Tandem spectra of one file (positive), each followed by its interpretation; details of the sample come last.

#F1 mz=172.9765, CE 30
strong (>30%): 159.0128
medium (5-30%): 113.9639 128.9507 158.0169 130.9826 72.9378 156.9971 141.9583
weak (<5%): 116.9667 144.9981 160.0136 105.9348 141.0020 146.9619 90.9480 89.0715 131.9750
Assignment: Likely inorganic or metal-containing ion. Confidence 0.80. Retention 19.6 min.

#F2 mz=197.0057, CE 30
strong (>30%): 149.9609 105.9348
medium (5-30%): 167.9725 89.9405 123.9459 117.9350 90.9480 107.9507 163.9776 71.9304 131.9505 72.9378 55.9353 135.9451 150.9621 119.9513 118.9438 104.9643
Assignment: Likely inorganic or metal-containing ion. Confidence 0.80. Retention 19.6 min.

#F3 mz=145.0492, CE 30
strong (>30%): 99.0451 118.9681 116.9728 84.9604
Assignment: Composition C6H9O4+; not identified further. Some main peaks are unassigned, so the spectrum may be mixed. Retention 19.6 min.

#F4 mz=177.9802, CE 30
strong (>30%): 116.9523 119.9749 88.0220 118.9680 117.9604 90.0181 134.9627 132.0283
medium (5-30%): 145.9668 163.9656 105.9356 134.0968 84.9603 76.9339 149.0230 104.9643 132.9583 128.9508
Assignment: Likely inorganic or metal-containing ion. Confidence 0.80. Retention 19.6 min.

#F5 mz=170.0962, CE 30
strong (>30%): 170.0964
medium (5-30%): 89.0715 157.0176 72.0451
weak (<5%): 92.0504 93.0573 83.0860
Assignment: Composition C12H12N+; not identified further. Retention 19.7 min.

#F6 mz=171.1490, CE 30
strong (>30%): 171.1491 [C9H19N2O+ precursor] 89.0715 [C3H9N2O+ loss of C6H10]
medium (5-30%): 72.0451 [C3H6NO+ loss of C6H13N] 157.0177 158.0169
weak (<5%): 83.0860 [C6H11+ loss of C3H8N2O] 92.0502 [C6H6N+ loss of C3H13NO] 93.0578 112.9666
Assignment: [M+H]+ of C9H18N2O; best candidate, uncertain: 3-Cyclohexyl-1,1-dimethylurea, CN(C)C(=O)NC1CCCCC1. Confidence 0.64. Retention 19.6 min.
Ranked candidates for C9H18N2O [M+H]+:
  64% 3-Cyclohexyl-1,1-dimethylurea, CN(C)C(=O)NC1CCCCC1
  36% not listed

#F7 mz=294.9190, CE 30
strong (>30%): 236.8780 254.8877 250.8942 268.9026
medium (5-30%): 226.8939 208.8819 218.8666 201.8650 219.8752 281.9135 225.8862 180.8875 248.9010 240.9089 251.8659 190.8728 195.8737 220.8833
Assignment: Likely inorganic or metal-containing ion. Confidence 0.80. Retention 19.6 min.

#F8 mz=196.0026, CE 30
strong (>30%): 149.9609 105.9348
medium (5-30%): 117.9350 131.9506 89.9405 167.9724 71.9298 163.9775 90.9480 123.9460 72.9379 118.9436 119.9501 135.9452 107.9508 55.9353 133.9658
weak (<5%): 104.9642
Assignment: Likely inorganic or metal-containing ion. Confidence 0.80. Retention 19.6 min.

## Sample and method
Species: Homo sapiens
Mass spectrometer: Agilent 6545 QTOF
Sample: genotype: control (empty vector); strain: MDA-MB-231; material: breast cancer cells; extract: 80% methanol; chromatography: Reversed phase; Agilent InfityLab Poroshell 120 SB-C18 (100 x 2.1mm, 2.7um)
Data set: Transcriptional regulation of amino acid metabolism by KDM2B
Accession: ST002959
